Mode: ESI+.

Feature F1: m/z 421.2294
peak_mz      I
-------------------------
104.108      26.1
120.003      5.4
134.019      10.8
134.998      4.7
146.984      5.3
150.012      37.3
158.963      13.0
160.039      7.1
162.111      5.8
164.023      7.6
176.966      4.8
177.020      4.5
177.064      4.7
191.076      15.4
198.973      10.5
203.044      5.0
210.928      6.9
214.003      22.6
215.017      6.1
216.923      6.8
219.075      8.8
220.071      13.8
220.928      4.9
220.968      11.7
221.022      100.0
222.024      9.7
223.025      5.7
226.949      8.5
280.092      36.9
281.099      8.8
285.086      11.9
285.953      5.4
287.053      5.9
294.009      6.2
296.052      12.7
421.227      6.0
Tentative composition C18H39NaO7P+. A better scan would help confirm this. Eluted at 15 s.

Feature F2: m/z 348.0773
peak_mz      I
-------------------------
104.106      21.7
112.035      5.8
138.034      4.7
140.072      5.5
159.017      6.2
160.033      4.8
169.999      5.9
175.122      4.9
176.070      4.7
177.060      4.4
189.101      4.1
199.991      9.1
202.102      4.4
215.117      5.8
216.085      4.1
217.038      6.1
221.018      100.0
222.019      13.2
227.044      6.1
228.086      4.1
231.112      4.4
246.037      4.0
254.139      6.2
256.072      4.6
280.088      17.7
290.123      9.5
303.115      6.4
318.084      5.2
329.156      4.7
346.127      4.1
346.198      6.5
Fragments with one fitting formula: 140.072 C7H10NO2+, 104.106 C5H14NO+. Commonly read as 104.106 (choline), though other structures fit. No formula scored well. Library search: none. Eluted at 17 s.

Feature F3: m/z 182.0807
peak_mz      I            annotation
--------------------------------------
95.049       42.0         C6H7O+
98.969       4.9
107.050      10.2         C7H7O+
109.066      12.2         C7H9O+
117.062      4.0
118.065      6.4          C8H8N+
119.050      100.0        C8H7O+
120.053      7.6
121.051      4.9
123.017      4.5
123.042      37.8
124.049      7.8
136.074      76.4
137.068      9.4
147.042      10.5
153.135      4.0
154.964      4.0
165.061      5.7
178.079      3.7
Composition C9H12NO3+; not identified further. A better scan would help confirm this. Confidence 0.98. Eluted at 22 s.

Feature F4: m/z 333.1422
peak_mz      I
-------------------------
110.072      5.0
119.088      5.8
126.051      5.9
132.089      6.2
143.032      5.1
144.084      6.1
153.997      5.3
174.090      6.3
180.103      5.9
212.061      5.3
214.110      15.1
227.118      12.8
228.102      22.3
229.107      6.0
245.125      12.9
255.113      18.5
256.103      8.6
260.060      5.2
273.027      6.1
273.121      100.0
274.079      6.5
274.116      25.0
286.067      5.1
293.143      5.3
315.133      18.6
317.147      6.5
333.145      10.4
Tentative composition C17H21N2O5+. This ion alone may not settle the call. Some main peaks are unassigned, so the spectrum may be mixed. Eluted at 151 s.

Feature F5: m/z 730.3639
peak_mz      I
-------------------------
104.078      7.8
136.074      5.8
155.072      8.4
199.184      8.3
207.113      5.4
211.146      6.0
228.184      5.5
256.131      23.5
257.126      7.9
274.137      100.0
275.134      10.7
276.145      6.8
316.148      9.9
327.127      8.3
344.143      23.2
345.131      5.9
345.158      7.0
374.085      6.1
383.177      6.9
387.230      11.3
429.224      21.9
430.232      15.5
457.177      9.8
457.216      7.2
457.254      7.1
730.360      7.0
Formula candidates: C35H56NO15+ (92% of fragment height). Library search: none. Eluted at 176 s.

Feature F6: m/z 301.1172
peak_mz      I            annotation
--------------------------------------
143.084      7.3
148.075      6.4          C9H10NO+
162.053      13.6         C9H8NO2+
172.119      6.5
185.083      8.9
187.089      7.3
195.092      5.9          C13H11N2+
197.077      9.9
198.078      25.4
199.064      6.9
199.085      7.5          C12H11N2O+
200.059      5.9
200.112      8.4
209.106      12.8         C14H13N2+
210.086      11.0
211.094      11.0
212.095      23.9
213.099      52.9
214.069      6.2
214.108      8.1
225.059      9.8
226.073      63.1
227.056      8.2
227.081      15.9         C13H11N2O2+
227.118      28.1         C14H15N2O+
228.063      9.6
228.101      15.1         C14H14NO2+
229.102      17.8
238.078      8.5
240.090      47.6
241.095      100.0        C14H13N2O2+
242.102      14.7
255.112      22.6         C15H15N2O2+
256.006      5.9
256.093      58.5
257.091      13.0         C14H13N2O3+
Likely formula C16H16N2O4 ([M+H]+, ion C16H17N2O4+). Confidence 0.73. Eluted at 200 s.

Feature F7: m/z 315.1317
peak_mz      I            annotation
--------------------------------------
108.077      7.3
183.099      8.0
184.114      10.1
186.087      7.7
196.070      8.1
197.074      7.6
198.071      10.0
199.093      12.1
210.092      35.5         C14H12NO+
211.093      11.4
212.088      34.2
213.100      24.2
224.106      14.6         C15H14NO+
225.058      7.2
225.097      7.0
226.060      18.9
227.120      100.0        C14H15N2O+
228.092      14.1
228.125      19.1
229.100      9.0
237.104      15.1         C15H13N2O+
239.083      9.6          C14H11N2O2+
240.088      23.4
241.100      38.1         C14H13N2O2+
253.082      7.0
255.114      82.3         C15H15N2O2+
256.088      13.9
256.118      23.1
257.096      8.2
258.104      7.7
269.124      18.0
271.111      13.8
272.125      13.3
283.083      9.2
283.106      7.5          C16H15N2O3+
287.136      9.1          C16H19N2O3+
Tentative composition C17H19N2O4+. Confidence 0.66. Eluted at 227 s.

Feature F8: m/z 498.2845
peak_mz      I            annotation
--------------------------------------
105.073      15.3         C5H13S+
126.024      38.0
145.101      8.7          C11H13+
147.117      10.6         C11H15+
149.094      13.8
171.113      9.9
177.127      9.4          C12H17O+
185.114      8.8
185.132      12.1         C14H17+
195.122      10.1
199.114      14.6         C11H19OS+
199.149      19.3         C15H19+
201.169      9.7          C12H25S+
208.065      26.6         C7H14NO4S+
209.133      100.0        C16H17+
210.134      18.1
213.127      11.5         C15H17O+
213.167      13.8         C13H25S+
225.168      10.2         C14H25S+
227.147      41.6         C13H23OS+
227.179      9.9          C17H23+
228.135      8.7
239.135      10.0
241.197      11.0
279.178      9.4
281.195      10.6
295.206      8.7          C18H31OS+
319.203      39.6         C23H27O+
320.207      21.4
337.212      57.6
337.253      36.5
338.204      10.7
355.232      14.6         C20H35O3S+
396.223      12.6         C21H34NO4S+
462.214      9.6
462.266      18.1         C26H40NO4S+
Tentative composition C26H44NO6S+. Confidence 0.78. Eluted at 229 s.

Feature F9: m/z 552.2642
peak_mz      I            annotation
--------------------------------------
148.004      100.0
149.012      7.2
149.997      7.8          C5H5NNaOS+
208.056      6.9
209.130      6.3
254.166      6.2
335.246      7.8
346.240      6.0
391.113      7.8
391.225      8.6
392.158      6.7
393.238      12.7
394.236      7.4
409.185      8.1
409.226      15.4         C19H37O7S+
410.222      9.4          C18H36NO7S+
411.185      7.5
411.243      21.5         C19H39O7S+
427.250      20.6
428.250      7.2          C22H38NO5S+
429.203      7.8          C23H34NaO4S+
429.263      17.1
460.250      7.2
480.185      6.5
500.208      6.3
500.261      8.8
516.185      10.8
516.240      35.0
517.226      11.9
518.179      6.4
518.244      11.1
534.146      7.8
534.234      18.3
535.237      13.8         C26H40NaO8S+
536.273      13.6
537.227      6.5
Likely formula C26H43NO8S ([M+Na]+, ion C26H43NNaO8S+). A better scan would help confirm this. Confidence 0.77. Eluted at 235 s.
Chance of each structure for C26H43NO8S [M+Na]+: CC(C=CC(=O)NCCS(=O)(=O)O)C1CCC2C3C(O)C(O)C4CC(O)CCC4(C)C3CC(O)C12C (8%) | CC12CCC(O)CC1CC(O)C1C2CCC2(C)C(C(CCC(=O)NCCS(=O)(=O)O)C(=O)O)CCC12 (in silico) (6%) | none of these (86%)

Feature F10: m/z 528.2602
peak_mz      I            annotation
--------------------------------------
126.021      18.1         C2H8NO3S+
145.071      6.5
155.079      7.9
157.102      13.6         C12H13+
159.103      7.4          C8H15O3+
197.131      8.7          C15H17+
199.148      11.2         C15H19+
208.065      18.5         C7H14NO4S+
209.113      7.0
209.133      10.0         C16H17+
211.148      9.1          C16H19+
215.141      8.8          C15H19O+
225.128      10.8         C16H17O+
225.166      11.5
227.146      25.3         C13H23OS+
235.149      12.1         C18H19+
249.169      8.8
253.160      20.1
253.193      27.0         C19H25+
271.206      6.3          C19H27O+
279.158      6.7          C16H23O4+
293.183      9.9
307.240      14.8         C23H31+
317.219      22.7
333.219      17.7         C24H29O+
335.235      100.0        C24H31O+
336.238      6.7
351.215      12.6
351.240      9.6          C17H35O7+
353.249      18.5
354.246      8.3
411.249      10.9
460.245      31.7
461.256      6.4
478.259      49.5
496.262      20.3
Tentative composition C26H42NO8S+. Confidence 0.74. Eluted at 240 s.

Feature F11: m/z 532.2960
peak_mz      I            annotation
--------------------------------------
126.022      32.1         C2H8NO3S+
148.004      10.9
157.103      9.3
185.136      8.0          C11H21S+
187.147      8.6          C14H19+
197.141      9.5
199.151      12.7         C12H23S+
208.061      32.5         C10H10NO4+
209.133      19.4         C16H17+
211.151      13.7         C13H23S+
225.168      9.3          C14H25S+
227.141      21.1         C16H19O+
227.175      10.5
229.163      7.2          C13H25OS+
253.161      10.3
253.198      8.4
293.231      7.4
317.225      20.4         C24H29+
319.243      11.6
335.236      37.8         C24H31O+
336.237      7.8
337.250      42.5         C24H33O+
338.252      11.7
353.249      12.3
411.251      28.0
460.249      24.0
461.254      15.8         C23H41O7S+
462.162      7.6
462.266      100.0
463.262      19.7
464.272      7.8
478.261      19.1         C26H40NO5S+
479.268      11.3         C23H43O8S+
480.226      8.8
480.270      12.3
500.228      8.3
Likely formula C26H45NO8S ([M+H]+, ion C26H46NO8S+). Class: Steroids and steroid derivatives. Confidence 0.74. Eluted at 248 s.

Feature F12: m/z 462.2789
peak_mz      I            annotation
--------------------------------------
95.088       19.5
126.024      84.6
133.099      29.9
135.119      17.0
145.102      25.3         C11H13+
147.117      19.6         C11H15+
157.102      19.4         C12H13+
159.116      37.8         C12H15+
169.104      14.7
171.119      19.4
173.133      18.2         C13H17+
175.114      21.2
183.121      15.6
185.133      48.5         C14H17+
199.150      53.2         C15H19+
201.165      16.1         C15H21+
203.142      19.9         C14H19O+
208.062      93.0         C10H10NO4+
209.133      64.1         C16H17+
211.148      40.4         C16H19+
213.163      54.1         C16H21+
223.148      17.0         C17H19+
225.164      20.3         C17H21+
227.143      92.8         C16H19O+
227.181      35.3         C17H23+
241.157      18.2         C17H21O+
241.195      34.8         C18H25+
243.170      16.6
263.175      16.9
295.210      23.0         C14H31O6+
295.235      27.7
309.253      15.1
319.241      61.6         C24H31+
320.241      15.0         C16H34NO5+
337.252      100.0        C24H33O+
338.243      29.8
Tentative composition C26H40NO6+. A better scan would help confirm this. Confidence 0.58. Eluted at 249 s.

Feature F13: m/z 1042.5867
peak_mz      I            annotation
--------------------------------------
337.242      6.3          C17H37O4S+
403.175      5.6
413.270      5.8
462.258      61.1
463.268      22.4
464.265      5.6
480.187      4.3
480.277      79.4
481.278      24.9
482.224      5.1
482.282      8.4
498.172      3.4
498.286      86.7
499.292      32.8
500.257      3.8
500.293      5.4
516.191      3.7
516.295      61.1
517.308      19.1
518.295      6.7
520.271      11.6
533.333      3.2
538.277      100.0
539.281      30.9
540.291      10.9
541.284      4.5
1013.556     3.8
1013.603     5.7
1015.573     3.4
1031.600     50.2
1032.433     3.9
1032.601     35.6
1033.605     10.7
1034.608     3.5
1035.513     4.8
1035.599     3.8
Tentative composition C54H92NO14S2+. This ion alone may not settle the call. Confidence 0.61. Eluted at 259 s.

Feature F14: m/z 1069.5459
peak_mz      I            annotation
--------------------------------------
337.259      8.0
413.265      9.0
462.262      52.8
463.266      19.1
480.278      35.5
481.282      10.5
498.238      6.7
498.288      15.5
500.213      32.0
501.218      14.1
502.220      7.5
516.300      8.6
518.223      16.4
520.273      16.8
538.281      100.0
539.281      22.1
540.275      9.6
554.254      28.7
555.244      16.3
560.265      18.9
961.480      21.0
962.481      15.3
963.460      7.5
979.495      11.7
980.516      7.8
997.489      6.5          C48H82KN2O13S2+
1015.505     9.1
1015.543     11.4
1016.491     7.5          C52H83KNO12S2+
1033.516     23.6         C52H86KN2O12S2+
1034.518     13.0         C52H85KNO13S2+
1051.540     18.8         C52H88KN2O13S2+
1052.555     12.8
1053.536     6.3
1053.585     7.2
1069.530     6.2
Tentative composition C52H90KN2O14S2+. This ion alone may not settle the call. Confidence 0.82. Eluted at 260 s.

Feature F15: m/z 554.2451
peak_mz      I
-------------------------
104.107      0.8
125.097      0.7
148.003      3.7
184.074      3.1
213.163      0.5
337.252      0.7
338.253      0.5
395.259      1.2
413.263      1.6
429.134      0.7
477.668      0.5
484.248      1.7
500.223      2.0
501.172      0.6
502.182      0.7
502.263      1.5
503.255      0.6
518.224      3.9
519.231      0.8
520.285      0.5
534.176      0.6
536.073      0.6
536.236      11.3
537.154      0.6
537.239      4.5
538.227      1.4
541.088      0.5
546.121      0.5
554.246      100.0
Mass differences fit H2O to 536.236, 2 H2O to 518.224. Fragments with one fitting formula: 125.097 C8H13O+, 104.107 C5H14NO+. Formula candidates: C30H34F2N3O5+ (86% of fragment height). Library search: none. Eluted at 261 s.

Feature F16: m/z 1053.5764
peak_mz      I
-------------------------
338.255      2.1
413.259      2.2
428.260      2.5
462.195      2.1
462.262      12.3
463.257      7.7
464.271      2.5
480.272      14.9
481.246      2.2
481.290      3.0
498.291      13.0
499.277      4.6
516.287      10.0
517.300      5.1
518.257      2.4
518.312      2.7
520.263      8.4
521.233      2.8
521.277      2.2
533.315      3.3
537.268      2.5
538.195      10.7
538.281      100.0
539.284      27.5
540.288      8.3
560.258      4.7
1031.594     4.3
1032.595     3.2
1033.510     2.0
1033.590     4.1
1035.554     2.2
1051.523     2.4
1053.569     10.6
Composition C52H90N2NaO14S2+; not identified further. Some main peaks are unassigned, so the spectrum may be mixed. Eluted at 261 s.

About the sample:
Source given for the study: animalia
Instrument: maXis
Preparation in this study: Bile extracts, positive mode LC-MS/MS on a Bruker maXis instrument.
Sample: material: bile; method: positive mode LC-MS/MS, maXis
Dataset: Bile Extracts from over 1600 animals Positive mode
